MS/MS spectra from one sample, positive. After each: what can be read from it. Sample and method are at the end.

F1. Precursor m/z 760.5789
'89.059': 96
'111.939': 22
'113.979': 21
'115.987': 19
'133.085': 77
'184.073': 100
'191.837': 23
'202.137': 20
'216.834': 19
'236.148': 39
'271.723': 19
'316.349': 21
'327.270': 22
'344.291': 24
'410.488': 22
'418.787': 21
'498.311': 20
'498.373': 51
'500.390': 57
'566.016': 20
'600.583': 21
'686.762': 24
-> Fragments with one fitting formula: 89.059 C4H9O2+. tR 10.6 min.

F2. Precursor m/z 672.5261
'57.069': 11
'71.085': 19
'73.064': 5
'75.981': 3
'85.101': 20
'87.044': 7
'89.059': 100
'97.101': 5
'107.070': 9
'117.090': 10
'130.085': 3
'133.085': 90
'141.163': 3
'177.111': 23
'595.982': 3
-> [M+NH4]+ of C34H70O11; a weak lead is CCCCCCCCCCCCCCOCCOCCOCCOCCOCCOCCOCCOCCOCCOCCO or something close to it. Likely class: Organooxygen compounds. tR 10.6 min.
Peaks:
- m/z 177.111 C8H17O4+
- m/z 117.090 C6H13O2+
- m/z 107.070 C4H11O3+
- m/z 97.101 C7H13+
- m/z 89.059 C4H9O2+
- m/z 87.044 C4H7O2+
- m/z 85.101 C6H13+
- m/z 73.064 C4H9O+
- m/z 71.085 C5H11+
- m/z 57.069 C4H9+
Chance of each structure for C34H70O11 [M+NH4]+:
- CCCCCCCCCCCCCCOCCOCCOCCOCCOCCOCCOCCOCCOCCOCCO, p=43%
- something else, p=57%

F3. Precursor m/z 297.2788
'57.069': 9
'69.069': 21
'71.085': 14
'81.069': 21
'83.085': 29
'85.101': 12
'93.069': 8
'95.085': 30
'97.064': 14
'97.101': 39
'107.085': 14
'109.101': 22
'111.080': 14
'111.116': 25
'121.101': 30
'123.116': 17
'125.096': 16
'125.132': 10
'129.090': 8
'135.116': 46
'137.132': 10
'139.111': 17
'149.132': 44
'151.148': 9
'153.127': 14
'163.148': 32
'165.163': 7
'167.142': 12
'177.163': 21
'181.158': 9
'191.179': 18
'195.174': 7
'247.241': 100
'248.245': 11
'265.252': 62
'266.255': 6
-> Ion C19H37O2+, likely [M+H]+ of C19H36O2; structure open. Likely class: Fatty Acyls. tR 10.6 min.
Peaks:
- m/z 265.252 C18H33O+ (CH4O lost)
- m/z 247.241 C18H31+ (CH6O2 lost)
- m/z 195.174 C13H23O+ (C6H14O lost)
- m/z 181.158 C12H21O+ (C7H16O lost)
- m/z 167.142 C11H19O+ (C8H18O lost)
- m/z 165.163 C12H21+ (C7H16O2 lost)
- m/z 163.148 C12H19+ (C7H18O2 lost)
- m/z 153.127 C10H17O+ (C9H20O lost)
- m/z 151.148 C11H19+ (C8H18O2 lost)
- m/z 149.132 C11H17+ (C8H20O2 lost)
- m/z 139.111 C9H15O+ (C10H22O lost)
- m/z 137.132 C10H17+ (C9H20O2 lost)
- m/z 135.116 C10H15+ (C9H22O2 lost)
- m/z 129.090 C7H13O2+ (C12H24 lost)
- m/z 125.132 C9H17+ (C10H20O2 lost)
- m/z 125.096 C8H13O+ (C11H24O lost)
- m/z 123.116 C9H15+ (C10H22O2 lost)
- m/z 121.101 C9H13+ (C10H24O2 lost)
- m/z 111.116 C8H15+ (C11H22O2 lost)
- m/z 111.080 C7H11O+ (C12H26O lost)
- m/z 109.101 C8H13+ (C11H24O2 lost)
- m/z 107.085 C8H11+ (C11H26O2 lost)
- m/z 97.101 C7H13+
- m/z 97.064 C6H9O+
- m/z 95.085 C7H11+
- m/z 93.069 C7H9+
- m/z 85.101 C6H13+
- m/z 83.085 C6H11+
- m/z 81.069 C6H9+
- m/z 71.085 C5H11+
- m/z 69.069 C5H9+
- m/z 57.069 C4H9+

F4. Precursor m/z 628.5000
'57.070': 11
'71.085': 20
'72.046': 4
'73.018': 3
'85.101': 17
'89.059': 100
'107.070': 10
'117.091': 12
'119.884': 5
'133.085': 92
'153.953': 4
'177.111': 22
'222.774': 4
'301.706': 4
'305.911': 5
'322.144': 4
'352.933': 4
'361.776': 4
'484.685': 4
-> Ion C32H70NO10+, likely [M+NH4]+ of C32H66O10; structure open. Likely class: Organooxygen compounds. tR 10.6 min.
Peaks:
- m/z 177.111 C8H17O4+
- m/z 117.091 C6H13O2+
- m/z 107.070 C4H11O3+
- m/z 89.059 C4H9O2+
- m/z 85.101 C6H13+
- m/z 71.085 C5H11+
- m/z 57.070 C4H9+
Chance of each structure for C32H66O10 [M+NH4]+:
- CCCCCCCCCCCCCCOCCOCCOCCOCCOCCOCCOCCOCCOCCO, p=30%
- something else, p=70%

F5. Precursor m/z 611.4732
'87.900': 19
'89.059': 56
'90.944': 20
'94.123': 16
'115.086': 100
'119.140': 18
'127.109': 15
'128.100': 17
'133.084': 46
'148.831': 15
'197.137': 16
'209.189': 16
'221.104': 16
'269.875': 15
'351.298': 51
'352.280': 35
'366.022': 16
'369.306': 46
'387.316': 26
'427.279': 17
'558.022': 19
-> The ion is C32H67O10+. Another ion of the same compound would help confirm this. tR 10.7 min.

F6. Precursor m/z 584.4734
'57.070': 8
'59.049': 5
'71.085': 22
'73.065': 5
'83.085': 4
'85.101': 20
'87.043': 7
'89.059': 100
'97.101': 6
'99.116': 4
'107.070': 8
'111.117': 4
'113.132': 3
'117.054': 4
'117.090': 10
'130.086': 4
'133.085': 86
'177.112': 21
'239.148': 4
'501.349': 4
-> [M+NH4]+ of C30H62O9; a weak lead is CCCCCCCCCCCCCCOCCOCCOCCOCCOCCOCCOCCOCCO or something close to it. Likely class: Organooxygen compounds. tR 10.7 min.
Peaks:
- m/z 177.112 C8H17O4+
- m/z 117.090 C6H13O2+
- m/z 117.054 C5H9O3+
- m/z 107.070 C4H11O3+
- m/z 97.101 C7H13+
- m/z 89.059 C4H9O2+
- m/z 87.043 C4H7O2+
- m/z 85.101 C6H13+
- m/z 83.085 C6H11+
- m/z 73.065 C4H9O+
- m/z 71.085 C5H11+
- m/z 59.049 C3H7O+
- m/z 57.070 C4H9+
Chance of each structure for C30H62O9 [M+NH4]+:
- CCCCCCCCCCCCCCOCCOCCOCCOCCOCCOCCOCCOCCO, p=42%
- something else, p=58%

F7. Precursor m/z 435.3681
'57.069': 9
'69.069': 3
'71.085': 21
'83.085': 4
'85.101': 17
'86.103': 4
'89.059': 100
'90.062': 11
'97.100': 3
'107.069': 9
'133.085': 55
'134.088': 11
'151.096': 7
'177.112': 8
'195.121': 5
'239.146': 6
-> [M+H]+ of C24H50O6; a weak lead is CCCCCCCCCCCCCCOCCOCCOCCOCCOCCO or something close to it. Likely class: Organooxygen compounds. tR 10.7 min.
Peaks:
- m/z 151.096 C6H15O4+
- m/z 107.069 C4H11O3+
- m/z 85.101 C6H13+
- m/z 83.085 C6H11+
- m/z 71.085 C5H11+
- m/z 57.069 C4H9+
Chance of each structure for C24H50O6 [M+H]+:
- CCCCCCCCCCCCCCOCCOCCOCCOCCOCCO, p=52%
- something else, p=48%

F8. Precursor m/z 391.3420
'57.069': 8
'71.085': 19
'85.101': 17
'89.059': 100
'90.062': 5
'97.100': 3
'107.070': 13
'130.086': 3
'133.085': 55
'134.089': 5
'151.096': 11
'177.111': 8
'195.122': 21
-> [M+H]+ of C22H46O5; a weak lead is 2-[2-[2-(2-tetradecoxyethoxy)ethoxy]ethoxy]ethanol, CCCCCCCCCCCCCCOCCOCCOCCOCCO or something close to it. Likely class: Organooxygen compounds. tR 10.7 min.
Peaks:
- m/z 195.122 C8H19O5+ (C14H28 lost)
- m/z 151.096 C6H15O4+
- m/z 107.070 C4H11O3+
- m/z 85.101 C6H13+
- m/z 71.085 C5H11+
- m/z 57.069 C4H9+
Chance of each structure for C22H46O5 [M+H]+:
- 2-[2-[2-(2-tetradecoxyethoxy)ethoxy]ethoxy]ethanol, CCCCCCCCCCCCCCOCCOCCOCCOCCO, p=64%
- something else, p=36%

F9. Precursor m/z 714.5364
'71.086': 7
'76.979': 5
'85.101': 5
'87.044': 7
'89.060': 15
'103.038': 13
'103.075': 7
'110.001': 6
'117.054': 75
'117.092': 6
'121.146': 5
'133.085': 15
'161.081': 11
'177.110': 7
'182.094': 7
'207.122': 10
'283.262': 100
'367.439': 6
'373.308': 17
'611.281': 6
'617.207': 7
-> Ion formula probably C36H76NO12+. tR 10.8 min.
Peaks:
- m/z 373.308 C25H41O2+
- m/z 283.262 C18H35O2+
- m/z 207.122 C9H19O5+
- m/z 161.081 C7H13O4+
- m/z 117.054 C5H9O3+
- m/z 103.075 C5H11O2+
- m/z 103.038 C4H7O3+
- m/z 89.060 C4H9O2+
- m/z 87.044 C4H7O2+
- m/z 85.101 C6H13+
- m/z 71.086 C5H11+
Chance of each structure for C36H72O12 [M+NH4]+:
- CCCCCCCCCCCCCCCC(=O)OCCOCCOCCOCCOCCOCCOCCOCCOCCOCCO, p=12%
- something else, p=88%

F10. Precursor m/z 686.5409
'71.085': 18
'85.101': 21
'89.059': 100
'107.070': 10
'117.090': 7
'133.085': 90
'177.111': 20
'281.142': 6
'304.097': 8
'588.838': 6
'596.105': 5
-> [M+NH4]+ of C35H72O11; a weak lead is CCCCCCCCCCCCCCCOCCOCCOCCOCCOCCOCCOCCOCCOCCOCCO or something close to it. Likely class: Organooxygen compounds. tR 10.9 min.
Peaks:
- m/z 177.111 C8H17O4+
- m/z 117.090 C6H13O2+
- m/z 107.070 C4H11O3+
- m/z 89.059 C4H9O2+
- m/z 85.101 C6H13+
- m/z 71.085 C5H11+
Chance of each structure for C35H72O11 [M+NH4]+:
- CCCCCCCCCCCCCCCOCCOCCOCCOCCOCCOCCOCCOCCOCCOCCO, p=40%
- something else, p=60%

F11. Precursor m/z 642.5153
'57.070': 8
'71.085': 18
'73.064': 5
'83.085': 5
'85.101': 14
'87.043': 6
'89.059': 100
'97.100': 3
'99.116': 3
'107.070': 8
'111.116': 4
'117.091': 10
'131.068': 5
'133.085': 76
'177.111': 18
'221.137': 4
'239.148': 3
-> [M+NH4]+ of C33H68O10; a weak lead is CCCCCCCCCCCCCCCOCCOCCOCCOCCOCCOCCOCCOCCOCCO or something close to it. Likely class: Organooxygen compounds. tR 10.9 min.
Peaks:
- m/z 221.137 C10H21O5+
- m/z 177.111 C8H17O4+
- m/z 117.091 C6H13O2+
- m/z 107.070 C4H11O3+
- m/z 89.059 C4H9O2+
- m/z 87.043 C4H7O2+
- m/z 85.101 C6H13+
- m/z 83.085 C6H11+
- m/z 73.064 C4H9O+
- m/z 71.085 C5H11+
- m/z 57.070 C4H9+
Chance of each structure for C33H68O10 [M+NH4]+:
- CCCCCCCCCCCCCCCOCCOCCOCCOCCOCCOCCOCCOCCOCCO, p=57%
- something else, p=43%

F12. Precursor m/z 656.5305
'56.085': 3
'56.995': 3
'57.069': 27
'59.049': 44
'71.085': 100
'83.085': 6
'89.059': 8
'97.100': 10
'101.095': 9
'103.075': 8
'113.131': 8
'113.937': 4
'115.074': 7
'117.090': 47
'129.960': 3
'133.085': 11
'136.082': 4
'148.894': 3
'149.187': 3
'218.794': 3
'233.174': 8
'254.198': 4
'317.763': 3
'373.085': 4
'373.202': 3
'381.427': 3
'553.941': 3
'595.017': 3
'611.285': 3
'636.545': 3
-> Ion C34H74NO10+, likely [M+NH4]+ of C34H70O10; structure open. Likely class: Organooxygen compounds. tR 10.9 min.
Peaks:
- m/z 233.174 C12H25O4+
- m/z 117.090 C6H13O2+
- m/z 115.074 C6H11O2+
- m/z 113.131 C8H17+
- m/z 103.075 C5H11O2+
- m/z 101.095 C6H13O+
- m/z 97.100 C7H13+
- m/z 83.085 C6H11+
- m/z 71.085 C5H11+
- m/z 59.049 C3H7O+
- m/z 57.069 C4H9+

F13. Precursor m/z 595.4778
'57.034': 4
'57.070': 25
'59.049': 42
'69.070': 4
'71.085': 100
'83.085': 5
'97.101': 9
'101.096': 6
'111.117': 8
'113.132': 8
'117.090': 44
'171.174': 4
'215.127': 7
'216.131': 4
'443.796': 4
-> Ion C32H67O9+, likely [M+H]+ of C32H66O9; structure open. Likely class: Organooxygen compounds. tR 10.9 min.
Peaks:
- m/z 215.127 C11H19O4+
- m/z 171.174 C11H23O+
- m/z 117.090 C6H13O2+
- m/z 113.132 C8H17+
- m/z 111.117 C8H15+
- m/z 101.096 C6H13O+
- m/z 97.101 C7H13+
- m/z 83.085 C6H11+
- m/z 71.085 C5H11+
- m/z 69.070 C5H9+
- m/z 59.049 C3H7O+
- m/z 57.070 C4H9+
Chance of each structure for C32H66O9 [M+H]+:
- CCCCCCCCOCC(C)OCC(C)OCC(C)OCC(C)OCC(C)OCC(C)OCC(C)OCC(C)O (in silico), p=10%
- something else, p=90%

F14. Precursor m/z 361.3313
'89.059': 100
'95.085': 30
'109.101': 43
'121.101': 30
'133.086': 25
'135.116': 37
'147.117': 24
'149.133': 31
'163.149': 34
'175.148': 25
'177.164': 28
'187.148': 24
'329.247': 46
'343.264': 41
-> Ion C21H45O4+, likely [M+H]+ of C21H44O4; structure open. A better scan would help confirm this. tR 11.0 min.
Peaks:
- m/z 177.164 C13H21+ (C8H24O4 lost)
- m/z 175.148 C13H19+ (C8H26O4 lost)
- m/z 149.133 C11H17+
- m/z 147.117 C11H15+
- m/z 135.116 C10H15+
- m/z 121.101 C9H13+
- m/z 109.101 C8H13+
- m/z 95.085 C7H11+
Chance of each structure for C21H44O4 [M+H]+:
- 2-[2-(2-pentadecoxyethoxy)ethoxy]ethanol, CCCCCCCCCCCCCCCOCCOCCOCCO, p=31%
- 1-[2-[2-(2-pentoxyethoxy)ethoxy]ethoxy]decane, CCCCCCCCCCOCCOCCOCCOCCCCC, p=3%
- 1-[2-[2-(2-heptoxyethoxy)ethoxy]ethoxy]octane, CCCCCCCCOCCOCCOCCOCCCCCCC, p=3%
- something else, p=63%

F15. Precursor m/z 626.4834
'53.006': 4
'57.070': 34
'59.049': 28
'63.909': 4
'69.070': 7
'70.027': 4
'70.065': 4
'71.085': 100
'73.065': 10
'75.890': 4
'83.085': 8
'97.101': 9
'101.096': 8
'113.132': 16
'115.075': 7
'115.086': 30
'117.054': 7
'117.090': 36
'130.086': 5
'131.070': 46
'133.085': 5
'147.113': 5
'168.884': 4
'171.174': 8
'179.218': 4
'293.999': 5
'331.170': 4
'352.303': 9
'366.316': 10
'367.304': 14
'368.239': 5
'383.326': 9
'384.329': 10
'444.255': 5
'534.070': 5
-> Ion C32H68NO10+, likely [M+NH4]+ of C32H64O10; structure open. tR 11.0 min.
Peaks:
- m/z 171.174 C11H23O+
- m/z 131.070 C6H11O3+
- m/z 117.090 C6H13O2+
- m/z 117.054 C5H9O3+
- m/z 115.075 C6H11O2+
- m/z 113.132 C8H17+
- m/z 101.096 C6H13O+
- m/z 97.101 C7H13+
- m/z 83.085 C6H11+
- m/z 73.065 C4H9O+
- m/z 71.085 C5H11+
- m/z 69.070 C5H9+
- m/z 59.049 C3H7O+
- m/z 57.070 C4H9+

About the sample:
Source given for the study: environmental samples
Instrument: LTQ Orbitrap Elite
Method: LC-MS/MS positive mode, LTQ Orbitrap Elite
Extract: PPL solid-phase extraction
Site: Tijuana River
Material: seawater or river water
Latitude and longitude as deposited: 32.55 N, 117.08 W
Setting: river water (Tijuana River)
Study: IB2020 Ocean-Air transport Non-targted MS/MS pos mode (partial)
